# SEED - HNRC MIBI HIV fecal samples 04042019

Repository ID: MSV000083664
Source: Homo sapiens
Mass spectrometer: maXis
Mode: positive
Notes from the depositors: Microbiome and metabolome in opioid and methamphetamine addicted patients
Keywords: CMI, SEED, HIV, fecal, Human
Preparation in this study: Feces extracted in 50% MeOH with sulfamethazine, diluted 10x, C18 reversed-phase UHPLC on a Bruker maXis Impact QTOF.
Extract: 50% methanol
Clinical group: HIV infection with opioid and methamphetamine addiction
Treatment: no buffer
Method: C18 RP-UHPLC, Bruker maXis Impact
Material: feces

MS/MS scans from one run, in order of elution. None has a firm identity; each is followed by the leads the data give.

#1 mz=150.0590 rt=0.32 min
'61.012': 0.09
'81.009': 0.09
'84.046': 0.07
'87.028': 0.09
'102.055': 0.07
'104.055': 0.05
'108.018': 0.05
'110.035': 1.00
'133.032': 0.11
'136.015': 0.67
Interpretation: Tentative composition C5H12NO2S+. Much of the strong signal is not assigned to this ion.

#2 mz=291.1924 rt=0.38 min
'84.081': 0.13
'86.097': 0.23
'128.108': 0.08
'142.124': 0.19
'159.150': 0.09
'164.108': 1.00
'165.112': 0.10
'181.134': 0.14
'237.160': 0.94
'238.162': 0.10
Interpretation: Tentative composition C13H27N2O5+. Estimated probability 0.51.
Ranked candidates for C13H26N2O5 [M+H]+: 0.13 CCC(=O)NCCCCCNCC(=O)C(O)C(O)CO (in silico) | 0.87 none of these
Fragment ions: 237.160 C13H21N2O2+ loss of 3 H2O | 181.134 C10H17N2O+ | 164.108 C10H14NO+ | 159.150 C8H19N2O+ | 142.124 C8H16NO+ | 128.108 C7H14NO+ | 86.097 C5H12N+ | 84.081 C5H10N+

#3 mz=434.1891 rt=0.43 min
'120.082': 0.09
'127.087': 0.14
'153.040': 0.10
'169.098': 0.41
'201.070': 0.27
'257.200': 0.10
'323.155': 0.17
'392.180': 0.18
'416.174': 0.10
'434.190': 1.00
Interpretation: Likely formula C17H31N5O4S2 ([M+H]+, ion C17H32N5O4S2+). Estimated probability 0.83.
Fragment ions: 434.190 C17H32N5O4S2+ (precursor) | 392.180 C15H30N5O3S2+ loss of C2H2O | 323.155 C15H23N4O2S+ | 169.098 C8H13N2O2+ | 127.087 C6H11N2O+ | 120.082 C8H10N+

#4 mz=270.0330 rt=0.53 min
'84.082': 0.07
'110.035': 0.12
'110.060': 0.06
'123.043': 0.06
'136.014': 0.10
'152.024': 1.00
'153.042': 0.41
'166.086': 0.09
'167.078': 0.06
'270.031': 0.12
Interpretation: Likely Emtricitabine, Nc1nc(=O)n(C2CSC(CO)O2)cc1F (C8H10FN3O3S, [M+Na]+). Estimated probability 0.71.
Ranked candidates for C8H10FN3O3S [M+Na]+: 0.71 Emtricitabine, Nc1nc(=O)n(C2CSC(CO)O2)cc1F | 0.29 none of these
Fragment ions: 270.031 C8H10FN3NaO3S+ (precursor) | 152.024 C4H4FN3NaO+ | 123.043 C5H8NaO2+ | 110.060 C6H8NO+ | 110.035 C4H4N3O+ | 84.082 C5H10N+

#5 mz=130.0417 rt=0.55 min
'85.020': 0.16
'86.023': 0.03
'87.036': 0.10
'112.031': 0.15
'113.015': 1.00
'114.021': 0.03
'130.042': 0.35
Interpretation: Likely 5-Fluorocytosine, Nc1[nH]c(=O)ncc1F (C4H4FN3O, [M+H]+). Class: Diazines. Estimated probability 0.74.
Ranked candidates for C4H4FN3O [M+H]+: 0.74 5-Fluorocytosine, Nc1[nH]c(=O)ncc1F | 0.26 none of these
Fragment ions: 130.042 C4H5FN3O+ (precursor) | 113.015 C4H2FN2O+ loss of NH3 | 112.031 C4H3FN3+ loss of H2O | 87.036 C3H4FN2+ loss of HNCO | 85.020 C3H2FN2+ loss of CH3NO

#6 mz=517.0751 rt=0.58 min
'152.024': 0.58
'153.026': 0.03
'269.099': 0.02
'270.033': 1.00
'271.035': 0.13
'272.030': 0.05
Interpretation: Tentative composition C16H20F2N6NaO6S2+. Class: Nucleoside and nucleotide analogues. Estimated probability 0.90.

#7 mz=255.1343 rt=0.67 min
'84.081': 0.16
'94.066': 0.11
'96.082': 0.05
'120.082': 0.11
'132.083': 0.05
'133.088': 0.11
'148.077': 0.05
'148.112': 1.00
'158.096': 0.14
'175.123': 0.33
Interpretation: Likely formula C12H18N2O4 ([M+H]+, ion C12H19N2O4+). Estimated probability 0.90.
Ranked candidates for C12H18N2O4 [M+H]+: 0.30 pyrraline, NC(CCCCn1c(C=O)ccc1CO)C(=O)O | 0.70 none of these
Fragment ions: 175.123 C11H15N2+ loss of CH4O4 | 148.112 C10H14N+ | 148.077 C9H10NO+ | 120.082 C8H10N+ | 96.082 C6H10N+ | 94.066 C6H8N+ | 84.081 C5H10N+

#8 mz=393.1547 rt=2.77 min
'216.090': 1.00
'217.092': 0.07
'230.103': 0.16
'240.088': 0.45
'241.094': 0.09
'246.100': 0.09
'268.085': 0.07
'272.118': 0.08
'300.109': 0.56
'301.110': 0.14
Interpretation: [M+H]+ of C16H20N6O6; best candidate, uncertain: COC(=O)NC(C(=O)OC)C(O)Cc1c(C)nc2n(C)c3nc[nH]c3c(=O)n12. Class: Carboxylic acids and derivatives. Estimated probability 0.65.
Ranked candidates for C16H20N6O6 [M+H]+: 0.65 COC(=O)NC(C(=O)OC)C(O)Cc1c(C)nc2n(C)c3nc[nH]c3c(=O)n12 | 0.03 COC(=O)NC(CC(O)c1c(C)nc2n(C)c3nc[nH]c3c(=O)n12)C(=O)OC (in silico) | 0.32 none of these
Fragment ions: 300.109 C14H14N5O3+ loss of C2H7NO3 | 246.100 C11H12N5O2+ | 230.103 C10H16NO5+ | 216.090 C10H10N5O+

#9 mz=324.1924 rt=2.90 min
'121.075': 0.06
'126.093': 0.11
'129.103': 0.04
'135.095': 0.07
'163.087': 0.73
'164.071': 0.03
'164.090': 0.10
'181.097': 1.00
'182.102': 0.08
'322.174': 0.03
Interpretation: Tentative composition C16H26N3O4+. A better scan would help confirm this. Estimated probability 0.72.
Fragment ions: 181.097 C9H13N2O2+ | 163.087 C9H11N2O+ | 126.093 C7H12NO+

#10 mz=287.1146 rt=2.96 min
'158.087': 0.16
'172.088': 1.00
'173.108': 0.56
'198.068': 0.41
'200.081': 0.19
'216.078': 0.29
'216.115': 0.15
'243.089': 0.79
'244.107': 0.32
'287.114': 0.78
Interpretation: Likely 10-(2-hydroxyethyl)-7,8-dimethylbenzo[g]pteridine-2,4-dione, Cc1cc2nc3c(=O)[nH]c(=O)nc-3n(CCO)c2cc1C (C14H14N4O3, [M+H]+). Class: Pteridines and derivatives. Estimated probability 0.77.
Ranked candidates for C14H14N4O3 [M+H]+: 0.77 10-(2-hydroxyethyl)-7,8-dimethylbenzo[g]pteridine-2,4-dione, Cc1cc2nc3c(=O)[nH]c(=O)nc-3n(CCO)c2cc1C | 0.23 none of these
Fragment ions: 287.114 C14H15N4O3+ (precursor) | 243.089 C12H11N4O2+ loss of C2H4O | 216.115 C12H14N3O+ loss of C2HNO2 | 216.078 C11H10N3O2+ loss of C3H5NO | 173.108 C11H13N2+ | 172.088 C10H10N3+

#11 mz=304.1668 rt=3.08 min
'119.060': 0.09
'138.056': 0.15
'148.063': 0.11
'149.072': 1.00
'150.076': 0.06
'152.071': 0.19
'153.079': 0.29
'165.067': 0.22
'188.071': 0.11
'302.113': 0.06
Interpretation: [M+H]+ of C16H21N3O3; a weak lead is Val-trp, CC(C)C(N)C(=O)NC(Cc1c[nH]c2ccccc12)C(=O)O or something close to it. Class: Carboxylic acids and derivatives. A better scan would help confirm this. Estimated probability 0.55.
Ranked candidates for C16H21N3O3 [M+H]+: 0.55 Val-trp, CC(C)C(N)C(=O)NC(Cc1c[nH]c2ccccc12)C(=O)O | 0.06 2-(2-aminopentanoylamino)-3-(1H-indol-3-yl)propanoic acid, CCCC(N)C(=O)NC(Cc1c[nH]c2ccccc12)C(=O)O | 0.03 tryptophylvaline, CC(C)C(NC(=O)C(N)Cc1c[nH]c2ccccc12)C(=O)O | 0.36 none of these
Fragment ions: 188.071 C11H10NO2+ | 165.067 C8H9N2O2+ | 153.079 C8H11NO2+• | 152.071 C8H10NO2+ | 149.072 C8H9N2O+ | 148.063 C8H8N2O+• | 138.056 C7H8NO2+ | 119.060 C7H7N2+

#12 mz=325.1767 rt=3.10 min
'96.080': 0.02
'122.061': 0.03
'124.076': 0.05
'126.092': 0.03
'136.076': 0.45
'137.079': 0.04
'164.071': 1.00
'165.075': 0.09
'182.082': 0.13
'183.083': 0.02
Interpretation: Tentative composition C16H25N2O5+. The call may need more than this one scan. Estimated probability 0.72.
Fragment ions: 182.082 C9H12NO3+ | 164.071 C9H10NO2+ | 136.076 C8H10NO+ | 124.076 C7H10NO+

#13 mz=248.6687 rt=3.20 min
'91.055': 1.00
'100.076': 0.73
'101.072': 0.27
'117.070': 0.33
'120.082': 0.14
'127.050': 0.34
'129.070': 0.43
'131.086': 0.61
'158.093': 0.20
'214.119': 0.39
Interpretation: No annotation.

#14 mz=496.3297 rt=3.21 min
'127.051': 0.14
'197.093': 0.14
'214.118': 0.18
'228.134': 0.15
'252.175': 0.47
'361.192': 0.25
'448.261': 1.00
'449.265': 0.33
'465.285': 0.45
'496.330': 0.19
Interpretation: Tentative composition C28H42N5O3+. Class: Carboxylic acids and derivatives. Estimated probability 0.89.
Fragment ions: 496.330 C28H42N5O3+ (precursor) | 465.285 C27H37N4O3+ loss of CH5N | 252.175 C18H22N+ | 228.134 C10H18N3O3+ | 214.118 C9H16N3O3+ | 197.093 C9H13N2O3+ | 127.051 C5H7N2O2+

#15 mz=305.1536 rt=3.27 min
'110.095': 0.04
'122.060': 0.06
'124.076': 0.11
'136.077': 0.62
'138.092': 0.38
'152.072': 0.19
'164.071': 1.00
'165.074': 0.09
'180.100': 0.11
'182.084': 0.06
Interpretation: Ranked ion formulas (unconfirmed): C13H25N2O4S+ (score 0.54, explains 79%). If right, neutral C13H24N2O4S, [M+H]+. Assuming C13H25N2O4S+: main product ions: 164.071 C9H10NO2+, 152.072 C8H10NO2+, 138.092 C8H12NO+, 136.077 C8H10NO+, 124.076 C7H10NO+, 122.060 C7H8NO+.

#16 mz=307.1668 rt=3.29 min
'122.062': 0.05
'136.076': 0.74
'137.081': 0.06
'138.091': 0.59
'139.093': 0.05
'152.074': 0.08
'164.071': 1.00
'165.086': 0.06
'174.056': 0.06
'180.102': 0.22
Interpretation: Ion formula C16H23N2O4+; adduct and structure open. A better scan would help confirm this. Estimated probability 0.93.
Fragment ions: 180.102 C10H14NO2+ | 174.056 C10H8NO2+ | 164.071 C9H10NO2+ | 138.091 C8H12NO+ | 136.076 C8H10NO+

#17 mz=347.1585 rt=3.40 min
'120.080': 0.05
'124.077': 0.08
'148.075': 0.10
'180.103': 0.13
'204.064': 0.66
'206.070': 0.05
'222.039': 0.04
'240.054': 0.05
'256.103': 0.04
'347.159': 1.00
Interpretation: Tentative composition C16H24N2NaO5+. Another ion of the same compound would help confirm this. Estimated probability 0.74.
Fragment ions: 347.159 C16H24N2NaO5+ (precursor) | 222.039 C8H9NNaO5+ | 204.064 C9H11NNaO3+ | 180.103 C10H14NO2+ | 148.075 C7H11NNaO+

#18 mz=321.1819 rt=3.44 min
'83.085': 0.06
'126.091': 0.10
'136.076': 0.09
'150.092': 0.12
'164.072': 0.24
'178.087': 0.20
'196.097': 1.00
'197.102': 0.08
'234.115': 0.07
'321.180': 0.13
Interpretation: Tentative composition C17H25N2O4+. Estimated probability 0.81.
Fragment ions: 321.180 C17H25N2O4+ (precursor) | 196.097 C10H14NO3+ | 178.087 C10H12NO2+ | 164.072 C9H10NO2+ | 150.092 C9H12NO+ | 136.076 C8H10NO+ | 126.091 C7H12NO+ | 83.085 C6H11+

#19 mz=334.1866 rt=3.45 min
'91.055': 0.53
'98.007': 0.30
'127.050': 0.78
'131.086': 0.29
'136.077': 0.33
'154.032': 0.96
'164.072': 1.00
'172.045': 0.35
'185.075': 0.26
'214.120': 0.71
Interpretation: Small ions: 131.086 C10H11+, 127.050 C5H7N2O2+, 91.055 C7H7+. Commonly read as 91.055 (benzyl or tropylium), though other structures fit.

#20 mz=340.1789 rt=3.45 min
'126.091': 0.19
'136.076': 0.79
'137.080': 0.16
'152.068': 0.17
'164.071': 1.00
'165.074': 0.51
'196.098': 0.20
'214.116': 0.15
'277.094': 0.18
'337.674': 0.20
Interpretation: Tentative composition C14H30NO6S+. A better scan would help confirm this. Estimated probability 0.74.
Fragment ions: 165.074 C10H13S+ | 164.071 C9H10NO2+ | 136.076 C8H10NO+

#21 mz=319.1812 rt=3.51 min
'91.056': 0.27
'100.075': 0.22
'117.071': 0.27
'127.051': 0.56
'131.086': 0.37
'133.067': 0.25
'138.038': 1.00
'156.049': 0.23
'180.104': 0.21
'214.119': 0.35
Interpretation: Small ions: 131.086 C10H11+.

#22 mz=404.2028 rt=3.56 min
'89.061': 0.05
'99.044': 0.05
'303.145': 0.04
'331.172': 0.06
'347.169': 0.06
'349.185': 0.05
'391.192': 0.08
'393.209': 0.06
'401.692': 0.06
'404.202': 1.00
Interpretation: Small ions: 89.061 C4H9O2+. Commonly read as 89.061 (polyethylene glycol unit), though other structures fit.

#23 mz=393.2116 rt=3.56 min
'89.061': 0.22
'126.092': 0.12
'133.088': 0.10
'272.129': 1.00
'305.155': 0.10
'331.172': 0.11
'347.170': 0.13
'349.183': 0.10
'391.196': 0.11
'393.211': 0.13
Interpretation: Precursor loses C2H6O to 347.170. Small ions: 126.092 C7H12NO+, 89.061 C4H9O2+. Commonly read as 89.061 (polyethylene glycol unit), though other structures fit.

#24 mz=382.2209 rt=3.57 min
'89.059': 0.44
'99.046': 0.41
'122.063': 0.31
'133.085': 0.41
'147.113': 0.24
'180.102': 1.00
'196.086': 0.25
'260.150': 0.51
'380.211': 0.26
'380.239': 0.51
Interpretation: Tentative composition C20H32NO6+. A better scan would help confirm this.

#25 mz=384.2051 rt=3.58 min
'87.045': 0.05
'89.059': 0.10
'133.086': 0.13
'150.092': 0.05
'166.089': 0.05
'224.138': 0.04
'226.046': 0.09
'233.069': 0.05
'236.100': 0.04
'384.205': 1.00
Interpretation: Tentative composition C23H27N3NaO+. A better scan would help confirm this.

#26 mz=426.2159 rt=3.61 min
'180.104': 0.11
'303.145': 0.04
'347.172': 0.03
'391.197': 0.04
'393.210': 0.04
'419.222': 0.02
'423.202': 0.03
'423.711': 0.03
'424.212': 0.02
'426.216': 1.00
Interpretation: Tentative composition C22H28N5O4+. A better scan would help confirm this.

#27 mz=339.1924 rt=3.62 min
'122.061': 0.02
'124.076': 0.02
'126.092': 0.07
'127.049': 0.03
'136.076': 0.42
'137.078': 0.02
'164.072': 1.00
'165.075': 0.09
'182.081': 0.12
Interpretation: Ranked ion formulas (unconfirmed): C17H27N2O5+ (score 0.75, explains 72%). Assuming C17H27N2O5+: fragment formulas: 182.081 C9H12NO3+, 164.072 C9H10NO2+, 136.076 C8H10NO+, 126.092 C7H12NO+.

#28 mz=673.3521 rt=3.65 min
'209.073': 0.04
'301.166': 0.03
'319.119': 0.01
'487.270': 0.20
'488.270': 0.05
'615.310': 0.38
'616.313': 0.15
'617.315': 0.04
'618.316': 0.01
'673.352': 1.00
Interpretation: Tentative composition C35H50N6NaO4S+. Class: Carboxylic acids and derivatives. Estimated probability 0.65.
Ranked candidates for C35H50N6O4S [M+Na]+: 0.23 CN(Cc1csc(C(C)(C)O)n1)C(=O)NC(CCN1CCOCC1)C(=O)NC(CCC(N)Cc1ccccc1)Cc1ccccc1 | 0.77 none of these

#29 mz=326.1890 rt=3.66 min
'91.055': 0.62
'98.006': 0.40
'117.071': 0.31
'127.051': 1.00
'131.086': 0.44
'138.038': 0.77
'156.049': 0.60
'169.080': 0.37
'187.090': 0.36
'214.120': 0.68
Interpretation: Small ions: 131.086 C10H11+, 127.051 C5H7N2O2+, 117.071 C9H9+, 91.055 C7H7+. Commonly read as 91.055 (benzyl or tropylium), though other structures fit.

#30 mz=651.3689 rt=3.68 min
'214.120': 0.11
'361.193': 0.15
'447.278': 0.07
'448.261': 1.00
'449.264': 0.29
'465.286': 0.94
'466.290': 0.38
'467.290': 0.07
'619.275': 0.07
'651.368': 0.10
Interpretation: [M+H]+ of C35H50N6O4S; a weak lead is CN(Cc1csc(C(C)(C)O)n1)C(=O)NC(CCN1CCOCC1)C(=O)NC(CCC(N)Cc1ccccc1)Cc1ccccc1 or something close to it. Class: Carboxylic acids and derivatives. Estimated probability 0.52.
Ranked candidates for C35H50N6O4S [M+H]+: 0.27 CC(CO)c1nc(CN(C)C(=O)NC(CCN2CCOCC2)C(=O)NC(CCC(N)Cc2ccccc2)Cc2ccccc2)cs1 | 0.07 CN(Cc1csc(C(C)(C)O)n1)C(=O)NC(CCN1CCOCC1)C(=O)NC(CCC(N)Cc1ccccc1)Cc1ccccc1 | 0.66 none of these
Fragment ions: 651.368 C35H51N6O4S+ (precursor) | 448.261 C27H34N3O3+ | 214.120 C9H16N3O3+

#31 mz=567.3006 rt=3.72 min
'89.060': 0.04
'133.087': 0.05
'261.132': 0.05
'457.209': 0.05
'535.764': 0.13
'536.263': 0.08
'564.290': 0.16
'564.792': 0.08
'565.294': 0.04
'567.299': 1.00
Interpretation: Small ions: 133.087 C6H13O3+, 89.060 C4H9O2+. Commonly read as 133.087 (polyethylene glycol unit), 89.060 (polyethylene glycol unit), though other structures fit.

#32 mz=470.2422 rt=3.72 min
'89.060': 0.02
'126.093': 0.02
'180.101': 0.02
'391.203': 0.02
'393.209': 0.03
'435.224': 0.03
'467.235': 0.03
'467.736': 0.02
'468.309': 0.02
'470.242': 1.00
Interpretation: Small ions: 89.060 C4H9O2+. Commonly read as 89.060 (polyethylene glycol unit), though other structures fit.

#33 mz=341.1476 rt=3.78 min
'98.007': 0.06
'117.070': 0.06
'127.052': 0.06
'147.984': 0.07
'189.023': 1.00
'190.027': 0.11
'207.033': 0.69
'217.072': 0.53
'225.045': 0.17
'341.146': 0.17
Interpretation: Tentative composition C17H22N2NaO4+. A better scan would help confirm this. Much of the strong signal is not assigned to this ion.

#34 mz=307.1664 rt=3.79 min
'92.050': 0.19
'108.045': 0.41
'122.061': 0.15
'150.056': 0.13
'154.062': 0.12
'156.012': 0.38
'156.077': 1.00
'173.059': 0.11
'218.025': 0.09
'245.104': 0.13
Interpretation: Ion formula C16H23N2O4+; adduct and structure open. A better scan would help confirm this.
